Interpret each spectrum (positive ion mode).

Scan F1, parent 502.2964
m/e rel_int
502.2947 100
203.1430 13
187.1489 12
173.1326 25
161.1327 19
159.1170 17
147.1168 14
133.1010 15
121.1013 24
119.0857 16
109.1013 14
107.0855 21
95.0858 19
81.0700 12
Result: Likely formula C27H45NO4S ([M+Na]+, ion C27H45NNaO4S+). Likely class: Steroids and steroid derivatives. This ion alone may not settle the call. Estimated probability 0.86. tR 4.2 min.
Assigned peaks: 81.0700 C6H9+; 95.0858 C7H11+; 107.0855 C8H11+; 109.1013 C8H13+; 119.0857 C9H11+; 121.1013 C9H13+; 133.1010 C10H13+; 147.1168 C11H15+; 159.1170 C12H15+; 161.1327 C12H17+; 173.1326 C13H17+; 187.1489 C14H19+; 203.1430 C14H19O+; 502.2947 precursor

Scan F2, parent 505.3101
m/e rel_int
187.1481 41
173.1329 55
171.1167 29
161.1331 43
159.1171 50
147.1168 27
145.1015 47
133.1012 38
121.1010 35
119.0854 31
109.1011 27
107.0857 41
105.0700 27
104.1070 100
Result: Low-mass fragments fit 173.1329 C13H17+, 171.1167 C13H15+, 161.1331 C12H17+, 159.1171 C12H15+, 147.1168 C11H15+, 145.1015 C11H13+, 133.1012 C10H13+, 121.1010 C9H13+, 119.0854 C9H11+, 109.1011 C8H13+, 107.0857 C8H11+, 105.0700 C8H9+, 104.1070 C5H14NO+. Commonly read as 104.1070 (choline), though other structures fit. Candidate ion formulas, none certain: C24H45N2O9+ (100% of fragment height). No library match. tR 3.8 min.

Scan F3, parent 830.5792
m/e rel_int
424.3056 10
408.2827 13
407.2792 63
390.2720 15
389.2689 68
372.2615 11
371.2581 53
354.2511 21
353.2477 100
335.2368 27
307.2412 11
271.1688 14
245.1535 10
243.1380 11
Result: [2M+NH4]+ of C24H38O5; probably 7-Ketodeoxycholic acid, CC(CCC(=O)O)C1CCC2C3C(=O)CC4CC(O)CCC4(C)C3CC(O)C12C or a near isomer. Likely class: Steroids and steroid derivatives. This ion alone may not settle the call. Estimated probability 0.82. tR 4.0 min.
Assigned peaks: 243.1380 C16H19O2+; 245.1535 C16H21O2+; 271.1688 C18H23O2+; 307.2412 C23H31+; 335.2368 C24H31O+; 353.2477 C24H33O2+; 371.2581 C24H35O3+; 389.2689 C24H37O4+; 407.2792 C24H39O5+; 424.3056 C24H42NO5+

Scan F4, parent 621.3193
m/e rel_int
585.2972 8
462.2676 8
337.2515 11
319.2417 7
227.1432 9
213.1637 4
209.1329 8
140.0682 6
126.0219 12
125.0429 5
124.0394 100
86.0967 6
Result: Low-mass fragments fit 124.0394 C6H6NO2+, 86.0967 C5H12N+. No formula scored well. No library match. tR 4.1 min.

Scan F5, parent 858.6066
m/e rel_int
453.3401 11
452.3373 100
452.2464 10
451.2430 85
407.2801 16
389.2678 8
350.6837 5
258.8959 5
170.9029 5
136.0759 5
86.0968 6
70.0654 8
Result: Best ion formula, uncertain: C50H84NO10+. This ion alone may not settle the call. Estimated probability 0.59. tR 4.0 min.
Assigned peaks: 70.0654 C4H8N+; 86.0968 C5H12N+; 136.0759 C8H10NO+; 389.2678 C24H37O4+; 407.2801 C24H39O5+; 451.2430 C35H31+; 452.3373 C26H46NO5+

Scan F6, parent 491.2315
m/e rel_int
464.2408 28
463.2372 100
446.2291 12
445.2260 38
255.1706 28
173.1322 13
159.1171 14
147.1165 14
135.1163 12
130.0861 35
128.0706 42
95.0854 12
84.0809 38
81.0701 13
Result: Losses from the precursor: CO to 463.2372, CH2O2 to 445.2260. Low-mass fragments fit 173.1322 C13H17+, 159.1171 C12H15+, 147.1165 C11H15+, 135.1163 C10H15+, 128.0706 C6H10NO2+, 95.0854 C7H11+, 84.0809 C5H10N+, 81.0701 C6H9+. Commonly read as 84.0809 (lysine or pipecolate immonium), though other structures fit. Candidate ion formulas, none certain: C32H31N2O3+ (82% of fragment height). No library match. tR 4.2 min.

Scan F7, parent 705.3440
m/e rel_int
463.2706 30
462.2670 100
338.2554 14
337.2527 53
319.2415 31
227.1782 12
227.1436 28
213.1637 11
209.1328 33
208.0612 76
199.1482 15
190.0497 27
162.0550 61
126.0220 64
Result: No formula scored well. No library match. tR 4.0 min.

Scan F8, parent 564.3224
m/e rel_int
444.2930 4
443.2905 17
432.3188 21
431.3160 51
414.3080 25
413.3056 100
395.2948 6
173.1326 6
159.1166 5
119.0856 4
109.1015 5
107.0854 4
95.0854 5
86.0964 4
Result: Likely formula C27H46O9S ([M+NH4]+, ion C27H50NO9S+). tR 3.8 min.

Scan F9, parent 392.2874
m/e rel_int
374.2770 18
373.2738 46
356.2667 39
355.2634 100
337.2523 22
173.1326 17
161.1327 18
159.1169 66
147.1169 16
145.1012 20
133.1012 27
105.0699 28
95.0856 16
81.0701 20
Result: [M+H-H2O]+ of C24H40O5; probably cholic acid, CC(CCC(=O)O)C1CCC2C3C(O)CC4CC(O)CCC4(C)C3CC(O)C12C or a near isomer. Likely class: Steroids and steroid derivatives. What was isolated is the M+1 isotope of that ion. Estimated probability 0.78. tR 4.0 min.

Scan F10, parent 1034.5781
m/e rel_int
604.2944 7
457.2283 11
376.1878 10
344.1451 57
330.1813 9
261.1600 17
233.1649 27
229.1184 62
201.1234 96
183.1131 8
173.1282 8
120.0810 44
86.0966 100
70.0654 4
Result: Best ion formula, uncertain: C49H80N9O15+. Estimated probability 0.59. tR 3.8 min.
Assigned peaks: 70.0654 C4H8N+; 86.0966 C5H12N+; 120.0810 C8H10N+; 173.1282 C8H17N2O2+; 183.1131 C9H15N2O2+; 201.1234 C9H17N2O3+; 229.1184 C10H17N2O4+; 233.1649 C14H21N2O+; 261.1600 C15H21N2O2+; 330.1813 C18H24N3O3+

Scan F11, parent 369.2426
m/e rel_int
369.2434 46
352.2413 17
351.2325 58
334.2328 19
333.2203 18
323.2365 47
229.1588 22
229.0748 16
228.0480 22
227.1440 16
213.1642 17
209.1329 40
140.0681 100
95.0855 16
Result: Composition C24H33O3+; not identified further. May be an in-source fragment. Estimated probability 1.00. tR 3.8 min.
Assigned peaks: 95.0855 C7H11+; 209.1329 C16H17+ (loss of C8H16O3); 213.1642 C16H21+ (loss of C8H12O3); 227.1440 C16H19O+ (loss of C8H14O2); 229.1588 C16H21O+ (loss of C8H12O2); 323.2365 C23H31O+ (loss of CH2O2); 333.2203 C24H29O+ (loss of 2 H2O); 351.2325 C24H31O2+ (loss of H2O); 352.2413 C24H32O2+•; 369.2434 precursor

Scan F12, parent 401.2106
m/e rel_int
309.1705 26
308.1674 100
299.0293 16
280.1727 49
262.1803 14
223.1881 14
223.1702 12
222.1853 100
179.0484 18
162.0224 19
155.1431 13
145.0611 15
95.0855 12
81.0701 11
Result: Likely formula C19H32N2O5S ([M+H]+, ion C19H33N2O5S+). Likely class: Carboxylic acids and derivatives. Estimated probability 0.80. tR 4.1 min.
Assigned peaks: 81.0701 C6H9+; 95.0855 C7H11+; 145.0611 C5H9N2O3+; 155.1431 C10H19O+; 162.0224 C5H8NO3S+; 222.1853 C14H24NO+ (loss of C5H9NO4S); 223.1702 C14H23O2+ (loss of C5H10N2O3S); 262.1803 C16H24NO2+ (loss of C3H9NO3S); 280.1727 C16H26NOS+ (loss of C3H7NO4); 308.1674 C17H26NO2S+ (loss of C2H7NO3)

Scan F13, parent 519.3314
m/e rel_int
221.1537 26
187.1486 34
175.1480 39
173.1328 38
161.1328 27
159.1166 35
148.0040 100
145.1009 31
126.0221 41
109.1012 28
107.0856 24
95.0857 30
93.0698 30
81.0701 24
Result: Low-mass fragments fit 173.1328 C13H17+, 161.1328 C12H17+, 159.1166 C12H15+, 145.1009 C11H13+, 109.1012 C8H13+, 107.0856 C8H11+, 95.0857 C7H11+, 93.0698 C7H9+, 81.0701 C6H9+. No formula scored well. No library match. tR 3.8 min.

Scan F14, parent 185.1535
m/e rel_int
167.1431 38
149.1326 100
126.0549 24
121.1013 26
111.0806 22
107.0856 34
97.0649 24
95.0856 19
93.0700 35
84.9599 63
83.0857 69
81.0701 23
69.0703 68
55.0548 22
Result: [M+H]+ of C11H20O2; probably delta-Undecalactone, CCCCCCC1CCCC(=O)O1 or a near isomer. Estimated probability 0.79. tR 3.8 min.
Ranked candidates: delta-Undecalactone, CCCCCCC1CCCC(=O)O1 as [M+H]+: 0.31; 11-hydroxyundecanoic acid, O=C(O)CCCCCCCCCCO as [M+H-H2O]+: 0.06; CCCCCCC1(C)CCC(=O)O1 as [M+H]+: 0.04; something else: 0.59
Assigned peaks: 55.0548 C4H7+ (loss of C7H14O2); 69.0703 C5H9+ (loss of C6H12O2); 81.0701 C6H9+ (loss of C5H12O2); 83.0857 C6H11+ (loss of C5H10O2); 93.0700 C7H9+ (loss of C4H12O2); 95.0856 C7H11+ (loss of C4H10O2); 97.0649 C6H9O+ (loss of C5H12O); 107.0856 C8H11+ (loss of C3H10O2); 111.0806 C7H11O+ (loss of C4H10O); 121.1013 C9H13+ (loss of C2H8O2); 149.1326 C11H17+ (loss of 2 H2O); 167.1431 C11H19O+ (loss of H2O)

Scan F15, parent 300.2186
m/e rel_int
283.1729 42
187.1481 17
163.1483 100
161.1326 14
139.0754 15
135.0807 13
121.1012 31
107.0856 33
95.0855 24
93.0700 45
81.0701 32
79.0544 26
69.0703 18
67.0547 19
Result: Low-mass fragments fit 163.1483 C12H19+, 121.1012 C9H13+, 107.0856 C8H11+, 95.0855 C7H11+, 93.0700 C7H9+, 81.0701 C6H9+, 79.0544 C6H7+, 69.0703 C5H9+, 67.0547 C5H7+. No formula scored well. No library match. tR 4.2 min.

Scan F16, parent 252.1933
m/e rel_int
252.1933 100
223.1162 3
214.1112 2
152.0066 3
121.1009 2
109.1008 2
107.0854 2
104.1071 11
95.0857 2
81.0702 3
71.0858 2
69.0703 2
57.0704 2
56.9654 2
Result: Likely formula C13H27NO2 ([M+Na]+, ion C13H27NNaO2+). Likely class: Fatty Acyls. This ion alone may not settle the call. Estimated probability 0.76. tR 3.8 min.
Assigned peaks: 57.0704 C4H9+ (loss of C9H18NNaO2); 69.0703 C5H9+ (loss of C8H18NNaO2); 71.0858 C5H11+ (loss of C8H16NNaO2); 81.0702 C6H9+ (loss of C7H18NNaO2); 95.0857 C7H11+ (loss of C6H16NNaO2); 104.1071 C5H14NO+ (loss of C8H13NaO); 107.0854 C8H11+ (loss of C5H16NNaO2); 109.1008 C8H13+ (loss of C5H14NNaO2); 121.1009 C9H13+ (loss of C4H14NNaO2); 252.1933 precursor

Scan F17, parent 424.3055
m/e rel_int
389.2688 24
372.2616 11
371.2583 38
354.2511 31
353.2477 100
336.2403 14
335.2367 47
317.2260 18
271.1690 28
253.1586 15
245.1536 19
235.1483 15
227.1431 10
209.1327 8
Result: Tentatively 7-Ketodeoxycholic acid, CC(CCC(=O)O)C1CCC2C3C(=O)CC4CC(O)CCC4(C)C3CC(O)C12C (C24H38O5, [M+NH4]+). Likely class: Steroids and steroid derivatives. Estimated probability 0.67. tR 4.0 min.
Ranked candidates for C24H38O5 [M+NH4]+: 7-Ketodeoxycholic acid, CC(CCC(=O)O)C1CCC2C3C(=O)CC4CC(O)CCC4(C)C3CC(O)C12C: 0.67; something else: 0.33
Assigned peaks: 209.1327 C16H17+; 227.1431 C16H19O+ (loss of C8H23NO4); 335.2367 C24H31O+ (loss of H11NO4); 353.2477 C24H33O2+ (loss of H9NO3); 371.2583 C24H35O3+ (loss of 2 H2O + NH3); 389.2688 C24H37O4+ (loss of H2O + NH3)

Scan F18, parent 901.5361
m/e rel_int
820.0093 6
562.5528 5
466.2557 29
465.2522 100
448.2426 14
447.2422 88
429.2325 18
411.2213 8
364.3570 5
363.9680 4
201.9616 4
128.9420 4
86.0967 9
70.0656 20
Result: Low-mass fragments fit 86.0967 C5H12N+, 70.0656 C4H8N+. Commonly read as 70.0656 (proline immonium), though other structures fit. No formula scored well. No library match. tR 3.9 min.

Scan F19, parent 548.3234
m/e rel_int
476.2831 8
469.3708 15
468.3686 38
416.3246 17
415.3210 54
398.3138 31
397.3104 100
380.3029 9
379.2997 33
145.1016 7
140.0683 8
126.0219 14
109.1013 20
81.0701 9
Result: Best ion formula, uncertain: C27H50NO8S+. tR 3.7 min.

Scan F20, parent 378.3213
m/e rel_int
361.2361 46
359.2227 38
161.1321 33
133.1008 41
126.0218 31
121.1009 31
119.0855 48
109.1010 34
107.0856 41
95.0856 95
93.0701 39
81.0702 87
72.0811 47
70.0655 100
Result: Best ion formula, uncertain: C20H44NO5+. This spectrum alone may not be enough to confirm it. Estimated probability 0.58. tR 3.7 min.
Assigned peaks: 81.0702 C6H9+; 93.0701 C7H9+; 95.0856 C7H11+; 107.0856 C8H11+; 109.1010 C8H13+; 119.0855 C9H11+; 121.1009 C9H13+; 133.1008 C10H13+; 161.1321 C12H17+

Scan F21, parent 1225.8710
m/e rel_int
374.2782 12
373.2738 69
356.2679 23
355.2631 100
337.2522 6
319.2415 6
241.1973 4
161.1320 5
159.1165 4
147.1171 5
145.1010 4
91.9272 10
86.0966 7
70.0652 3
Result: Low-mass fragments fit 147.1171 C11H15+, 86.0966 C5H12N+. No formula scored well. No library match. tR 3.9 min.

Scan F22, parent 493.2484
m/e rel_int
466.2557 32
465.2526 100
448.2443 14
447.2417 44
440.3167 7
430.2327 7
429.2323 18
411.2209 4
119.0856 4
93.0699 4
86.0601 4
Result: Losses from the precursor: CO to 465.2526, CH2O2 to 447.2417, CH2O2 + H2O to 429.2323. No formula scored well. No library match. tR 3.9 min.

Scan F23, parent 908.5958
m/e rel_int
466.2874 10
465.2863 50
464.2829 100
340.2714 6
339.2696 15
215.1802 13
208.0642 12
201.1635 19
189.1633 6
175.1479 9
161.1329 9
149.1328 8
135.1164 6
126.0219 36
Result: Low-mass fragments fit 161.1329 C12H17+, 149.1328 C11H17+, 135.1164 C10H15+. No formula scored well. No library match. tR 3.9 min.

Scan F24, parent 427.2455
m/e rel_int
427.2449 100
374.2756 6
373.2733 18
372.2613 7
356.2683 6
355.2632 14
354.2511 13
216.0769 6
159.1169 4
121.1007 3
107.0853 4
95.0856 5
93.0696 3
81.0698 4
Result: Likely formula C24H36O5 ([M+Na]+, ion C24H36NaO5+). A better scan would help confirm this. Estimated probability 0.72. tR 3.8 min.
Assigned peaks: 81.0698 C6H9+; 93.0696 C7H9+; 95.0856 C7H11+; 107.0853 C8H11+; 121.1007 C9H13+; 159.1169 C12H15+; 216.0769 C11H13NaO3+•; 427.2449 precursor

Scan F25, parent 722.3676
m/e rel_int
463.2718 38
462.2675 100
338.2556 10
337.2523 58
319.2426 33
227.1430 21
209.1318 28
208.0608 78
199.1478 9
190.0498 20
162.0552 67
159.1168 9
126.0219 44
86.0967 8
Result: Low-mass fragments fit 159.1168 C12H15+, 86.0967 C5H12N+. No formula scored well. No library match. tR 4.1 min.

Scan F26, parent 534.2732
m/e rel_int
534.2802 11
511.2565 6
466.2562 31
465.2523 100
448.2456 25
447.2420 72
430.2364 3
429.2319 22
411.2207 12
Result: Candidate ion formulas, none certain: C25H44NO9S+ (91% of fragment height). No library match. tR 3.9 min.

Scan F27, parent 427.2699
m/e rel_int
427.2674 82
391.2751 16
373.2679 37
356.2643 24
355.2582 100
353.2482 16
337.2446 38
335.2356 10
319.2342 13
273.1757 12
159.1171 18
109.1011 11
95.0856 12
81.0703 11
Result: Low-mass fragments fit 159.1171 C12H15+, 109.1011 C8H13+, 95.0856 C7H11+, 81.0703 C6H9+. No formula scored well. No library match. tR 3.9 min.

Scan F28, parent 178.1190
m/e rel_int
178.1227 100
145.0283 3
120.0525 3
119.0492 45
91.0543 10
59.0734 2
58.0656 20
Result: Low-mass fragments fit 58.0656 C3H8N+. No formula scored well. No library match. tR 3.7 min.

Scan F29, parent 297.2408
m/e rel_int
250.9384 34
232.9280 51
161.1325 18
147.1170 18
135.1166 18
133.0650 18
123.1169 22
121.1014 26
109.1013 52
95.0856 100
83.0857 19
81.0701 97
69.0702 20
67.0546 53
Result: Tentatively the lipid FA 18:1;O2 (C18H34O4, [M+H-H2O]+). Estimated probability 0.54. tR 4.2 min.
Assigned peaks: 67.0546 C5H7+; 69.0702 C5H9+; 81.0701 C6H9+; 83.0857 C6H11+; 95.0856 C7H11+; 109.1013 C8H13+ (loss of C10H20O3); 121.1014 C9H13+ (loss of C9H20O3); 123.1169 C9H15+ (loss of C9H18O3); 133.0650 C9H9O+ (loss of C9H24O2); 135.1166 C10H15+ (loss of C8H18O3); 147.1170 C11H15+ (loss of C7H18O3); 161.1325 C12H17+ (loss of C6H16O3)

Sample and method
Species: Mus musculus
Instrument: Q Exactive
Preparation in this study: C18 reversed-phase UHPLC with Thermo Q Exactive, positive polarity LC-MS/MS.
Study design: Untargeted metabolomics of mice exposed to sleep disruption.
Treatment: sleep disruption (group not specified)
Method: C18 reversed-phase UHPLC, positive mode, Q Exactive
Strain: C57BL/6N
Dataset: ONR MouseStudy
Repository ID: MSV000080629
